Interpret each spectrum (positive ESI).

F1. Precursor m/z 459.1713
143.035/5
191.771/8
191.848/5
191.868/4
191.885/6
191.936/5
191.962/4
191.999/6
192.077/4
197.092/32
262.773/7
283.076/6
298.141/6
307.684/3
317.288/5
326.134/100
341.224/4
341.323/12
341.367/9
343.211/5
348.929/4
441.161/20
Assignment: Losses from the precursor: H2O to 441.161. Candidate ion formulas, none certain: C18H27N4O10+, score 0.30. tR 3.2 min.

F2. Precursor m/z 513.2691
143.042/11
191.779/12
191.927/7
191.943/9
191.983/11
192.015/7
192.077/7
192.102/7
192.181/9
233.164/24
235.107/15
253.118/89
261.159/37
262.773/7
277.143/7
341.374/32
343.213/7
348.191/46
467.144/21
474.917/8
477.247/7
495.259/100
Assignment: Ion C27H37N4O6+, likely [M+H]+ of C27H36N4O6; structure open. Likely class: Polypeptides. tR 6.6 min.
Assigned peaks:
192.102 C11H14NO2+
233.164 C14H21N2O+
235.107 C12H15N2O3+
253.118 C12H17N2O4+
261.159 C15H21N2O2+
277.143 C16H21O4+
348.191 C18H26N3O4+
495.259 C27H35N4O5+

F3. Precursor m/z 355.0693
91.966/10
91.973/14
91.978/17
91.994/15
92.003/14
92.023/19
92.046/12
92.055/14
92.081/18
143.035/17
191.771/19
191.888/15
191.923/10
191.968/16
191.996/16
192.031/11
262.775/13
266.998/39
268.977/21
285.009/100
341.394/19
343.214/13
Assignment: Reads as siloxane background ion. This scan alone may not settle the call. tR 0.3 min.

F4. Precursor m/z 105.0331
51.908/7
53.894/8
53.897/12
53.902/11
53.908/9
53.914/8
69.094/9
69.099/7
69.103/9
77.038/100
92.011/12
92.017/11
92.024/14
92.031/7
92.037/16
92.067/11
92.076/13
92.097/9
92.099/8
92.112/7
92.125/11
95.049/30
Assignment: Composition C7H5O+; not identified further. Possibly formed in the source. Much of the strong signal is not assigned to this ion. tR 6.9 min.

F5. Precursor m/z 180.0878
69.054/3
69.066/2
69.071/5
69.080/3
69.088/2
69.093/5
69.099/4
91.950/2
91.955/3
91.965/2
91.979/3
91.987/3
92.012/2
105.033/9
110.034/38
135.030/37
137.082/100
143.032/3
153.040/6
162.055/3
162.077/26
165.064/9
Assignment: [M+H]+ of C7H9N5O; best candidate, uncertain: CN(C)c1nc2nc[nH]c2c(=O)[nH]1. tR 2.8 min.
Assigned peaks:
110.034 C4H4N3O+
135.030 C5H3N4O+
137.082 C6H9N4+
162.077 C7H8N5+
Ranked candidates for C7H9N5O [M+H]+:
CN(C)c1nc2nc[nH]c2c(=O)[nH]1: 0.60
6-(dimethylamino)-3,7-dihydropurin-2-one, CN(C)c1nc(=O)[nH]c2nc[nH]c12: 0.04
none of these: 0.36

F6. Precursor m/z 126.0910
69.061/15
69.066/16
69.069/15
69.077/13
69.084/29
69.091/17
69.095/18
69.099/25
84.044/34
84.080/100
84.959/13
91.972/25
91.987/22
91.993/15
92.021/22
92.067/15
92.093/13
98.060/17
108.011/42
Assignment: Tentative composition C7H12NO+. Much of the strong signal is not assigned to this ion. tR 1.2 min.

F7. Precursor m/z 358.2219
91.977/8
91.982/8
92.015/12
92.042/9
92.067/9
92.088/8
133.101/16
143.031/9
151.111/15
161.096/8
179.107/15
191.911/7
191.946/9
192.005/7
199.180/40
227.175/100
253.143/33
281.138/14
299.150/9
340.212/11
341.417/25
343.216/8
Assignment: Composition C18H32NO6+; not identified further. This scan alone may not settle the call. tR 6.1 min.

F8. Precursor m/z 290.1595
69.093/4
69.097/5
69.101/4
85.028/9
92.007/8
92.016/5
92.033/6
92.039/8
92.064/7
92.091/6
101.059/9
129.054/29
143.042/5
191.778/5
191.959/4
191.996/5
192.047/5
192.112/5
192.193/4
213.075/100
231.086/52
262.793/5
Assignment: Composition C13H24NO6+; not identified further. This scan alone may not settle the call. tR 2.3 min.
Assigned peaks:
85.028 C4H5O2+
101.059 C5H9O2+
129.054 C6H9O3+
213.075 C10H13O5+
231.086 C10H15O6+

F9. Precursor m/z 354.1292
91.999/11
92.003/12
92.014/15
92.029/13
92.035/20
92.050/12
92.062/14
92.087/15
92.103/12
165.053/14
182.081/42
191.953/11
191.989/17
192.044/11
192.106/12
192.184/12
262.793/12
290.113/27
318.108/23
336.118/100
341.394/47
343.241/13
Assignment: Tentative composition C15H20N3O7+. tR 2.1 min.
Assigned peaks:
92.050 C6H6N+
92.062 C7H8+•
165.053 C9H9O3+
182.081 C9H12NO3+
290.113 C14H16N3O4+
318.108 C15H16N3O5+
336.118 C15H18N3O6+

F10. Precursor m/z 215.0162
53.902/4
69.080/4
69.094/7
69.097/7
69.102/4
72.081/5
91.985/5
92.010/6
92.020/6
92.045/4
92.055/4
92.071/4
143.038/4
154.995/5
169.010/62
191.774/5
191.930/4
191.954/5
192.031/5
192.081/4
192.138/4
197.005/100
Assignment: [M+Na]+ of C6H8O7; best candidate, uncertain: Citric acid, O=C(O)CC(O)(CC(=O)O)C(=O)O. This scan alone may not settle the call. tR 1.1 min.
Assigned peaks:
154.995 C4H4NaO5+
169.010 C5H6NaO5+
197.005 C6H6NaO6+
Ranked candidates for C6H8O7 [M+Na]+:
Citric acid, O=C(O)CC(O)(CC(=O)O)C(=O)O: 0.53
none of these: 0.47

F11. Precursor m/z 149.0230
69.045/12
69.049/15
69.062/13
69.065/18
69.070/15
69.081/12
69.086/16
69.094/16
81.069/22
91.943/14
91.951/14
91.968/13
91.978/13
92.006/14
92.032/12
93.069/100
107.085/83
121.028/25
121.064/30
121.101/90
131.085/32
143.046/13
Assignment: Tentative composition C8H5O3+. Much of the strong signal is not assigned to this ion. tR 7.2 min.

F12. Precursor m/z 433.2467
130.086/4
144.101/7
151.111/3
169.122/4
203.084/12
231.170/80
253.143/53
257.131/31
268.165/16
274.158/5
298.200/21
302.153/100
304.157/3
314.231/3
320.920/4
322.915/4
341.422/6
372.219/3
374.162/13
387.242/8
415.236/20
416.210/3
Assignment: Losses from the precursor: H2O to 415.236. Candidate ion formulas, none certain: C19H37N4O5S+, score 0.13. tR 5.7 min.

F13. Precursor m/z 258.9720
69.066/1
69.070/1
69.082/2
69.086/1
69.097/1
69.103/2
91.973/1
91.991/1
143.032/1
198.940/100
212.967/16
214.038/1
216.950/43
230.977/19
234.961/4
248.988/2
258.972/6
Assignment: Reads as inorganic or metal-containing ion. tR 0.9 min.

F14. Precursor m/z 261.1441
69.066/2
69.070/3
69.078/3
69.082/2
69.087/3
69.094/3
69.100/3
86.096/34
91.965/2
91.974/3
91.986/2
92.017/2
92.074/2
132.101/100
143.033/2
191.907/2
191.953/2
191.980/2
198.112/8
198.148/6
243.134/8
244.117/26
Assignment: [M+H]+ of C11H20N2O5; a weak lead is 2-[[(4S)-4-amino-4-carboxybutanoyl]amino]hexanoic acid, CCCCC(NC(=O)CCC(N)C(=O)O)C(=O)O or something close to it. Likely class: Carboxylic acids and derivatives. tR 3.9 min.
Assigned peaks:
86.096 C5H12N+
132.101 C6H14NO2+
198.112 C10H16NO3+
243.134 C11H19N2O4+
244.117 C11H18NO5+

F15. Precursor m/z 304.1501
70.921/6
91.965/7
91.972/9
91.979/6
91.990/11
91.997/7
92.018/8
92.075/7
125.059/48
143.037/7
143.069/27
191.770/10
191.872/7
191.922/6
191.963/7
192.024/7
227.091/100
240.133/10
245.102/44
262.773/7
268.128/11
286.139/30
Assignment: Tentative composition C12H22N3O6+. tR 3.8 min.
Assigned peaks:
91.997 CH2NO4+
125.059 C7H9O2+
143.069 C7H11O3+
192.024 C4H6N3O6+
227.091 C11H15O5+
245.102 C11H17O6+
268.128 C12H18N3O4+
286.139 C12H20N3O5+

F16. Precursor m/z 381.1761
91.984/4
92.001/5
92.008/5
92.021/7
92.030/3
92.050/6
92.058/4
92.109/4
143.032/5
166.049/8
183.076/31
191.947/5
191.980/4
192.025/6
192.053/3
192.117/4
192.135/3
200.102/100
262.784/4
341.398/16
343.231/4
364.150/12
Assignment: Ion C17H25N4O6+, likely [M+H]+ of C17H24N4O6; structure open. tR 2.1 min.
Assigned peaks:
166.049 C8H8NO3+
183.076 C8H11N2O3+
192.025 C4H6N3O6+
200.102 C8H14N3O3+
364.150 C17H22N3O6+
Ranked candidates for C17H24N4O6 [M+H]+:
Ala-Gln-Tyr, CC(N)C(=O)NC(CCC(N)=O)C(=O)NC(Cc1ccc(O)cc1)C(=O)O: 0.09
Gln-Ala-Tyr, CC(NC(=O)C(N)CCC(N)=O)C(=O)NC(Cc1ccc(O)cc1)C(=O)O: 0.05
CC(C)(NC(=O)C(N)CC(N)=O)C(=O)NC(Cc1ccc(O)cc1)C(=O)O (in silico): 0.03
none of these: 0.83

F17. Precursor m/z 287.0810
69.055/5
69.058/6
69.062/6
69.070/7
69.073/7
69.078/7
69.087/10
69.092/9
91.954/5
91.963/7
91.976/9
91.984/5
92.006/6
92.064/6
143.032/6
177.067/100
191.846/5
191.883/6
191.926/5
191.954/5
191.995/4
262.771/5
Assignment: Tentative composition C9H21O6P2+. This scan alone may not settle the call. tR 3.2 min.
Assigned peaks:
69.070 C5H9+
177.067 C7H14O3P+
Ranked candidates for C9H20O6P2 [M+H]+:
CCC1(COP(C)(=O)OC)COP(C)(=O)OC1: 0.24
none of these: 0.76

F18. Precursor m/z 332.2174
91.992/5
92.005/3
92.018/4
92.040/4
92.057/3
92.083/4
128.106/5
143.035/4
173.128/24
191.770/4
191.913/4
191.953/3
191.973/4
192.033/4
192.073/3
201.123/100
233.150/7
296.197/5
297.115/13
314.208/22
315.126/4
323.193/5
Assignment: Ion C15H30N3O5+, likely [M+H]+ of C15H29N3O5; structure open. tR 4.9 min.
Assigned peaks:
128.106 C7H14NO+
173.128 C8H17N2O2+
201.123 C9H17N2O3+
233.150 C10H21N2O4+
296.197 C15H26N3O3+
Ranked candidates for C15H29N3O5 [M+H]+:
Thr-Val-Leu, CC(C)CC(NC(=O)C(NC(=O)C(N)C(C)O)C(C)C)C(=O)O: 0.15
Ser-Leu-Leu, CC(C)CC(NC(=O)C(CC(C)C)NC(=O)C(N)CO)C(=O)O: 0.12
Ser-Ile-Ile, CCC(C)C(NC(=O)C(NC(=O)C(N)CO)C(C)CC)C(=O)O: 0.09
Ser-Ile-Leu, CCC(C)C(NC(=O)C(N)CO)C(=O)NC(CC(C)C)C(=O)O: 0.08
Ser-Leu-Ile, CCC(C)C(NC(=O)C(CC(C)C)NC(=O)C(N)CO)C(=O)O: 0.04
none of these: 0.52

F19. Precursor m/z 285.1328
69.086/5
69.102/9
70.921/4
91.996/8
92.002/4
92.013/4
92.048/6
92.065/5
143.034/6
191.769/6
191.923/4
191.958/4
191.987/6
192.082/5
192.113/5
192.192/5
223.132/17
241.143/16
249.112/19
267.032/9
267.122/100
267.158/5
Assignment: Ion C14H21O6+, likely [M+H]+ of C14H20O6; structure open. tR 6.2 min.
Assigned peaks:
143.034 C6H7O4+
223.132 C13H19O3+
241.143 C13H21O4+
249.112 C14H17O4+
267.122 C14H19O5+

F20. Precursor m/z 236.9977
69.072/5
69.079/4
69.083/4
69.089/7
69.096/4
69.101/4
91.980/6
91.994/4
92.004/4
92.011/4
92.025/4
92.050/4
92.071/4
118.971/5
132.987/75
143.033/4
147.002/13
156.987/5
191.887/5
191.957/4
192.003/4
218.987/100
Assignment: Losses from the precursor: H2O to 218.987. Candidate ion formulas, none certain: C7H10O5PS+, score 0.15; C8H10ClO4S+, score 0.09. tR 1.2 min.

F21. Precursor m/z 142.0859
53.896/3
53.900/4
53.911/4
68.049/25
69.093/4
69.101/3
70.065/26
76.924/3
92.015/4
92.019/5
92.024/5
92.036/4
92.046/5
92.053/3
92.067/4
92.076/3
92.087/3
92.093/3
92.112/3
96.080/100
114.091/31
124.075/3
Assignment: Composition C7H12NO2+; not identified further. This scan alone may not settle the call. tR 1.1 min.
Assigned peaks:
68.049 C4H6N+
70.065 C4H8N+
96.080 C6H10N+
114.091 C6H12NO+

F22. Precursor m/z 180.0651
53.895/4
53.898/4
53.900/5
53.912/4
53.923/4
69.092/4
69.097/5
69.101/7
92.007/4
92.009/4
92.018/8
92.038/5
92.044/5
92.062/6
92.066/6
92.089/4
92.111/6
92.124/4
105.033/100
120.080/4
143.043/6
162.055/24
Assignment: [M+H]+ of C9H9NO3; best candidate, uncertain: Hippuric acid, O=C(O)CNC(=O)c1ccccc1. tR 6.4 min.
Assigned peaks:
105.033 C7H5O+
162.055 C9H8NO2+
Ranked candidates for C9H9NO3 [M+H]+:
Hippuric acid, O=C(O)CNC(=O)c1ccccc1: 0.56
none of these: 0.44

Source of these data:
Organism: Homo sapiens
Mass spectrometer: LTQ Orbitrap
Material: urine
Time: 24 h
Method: positive ionization, DDA, LTQ Orbitrap
Treatment: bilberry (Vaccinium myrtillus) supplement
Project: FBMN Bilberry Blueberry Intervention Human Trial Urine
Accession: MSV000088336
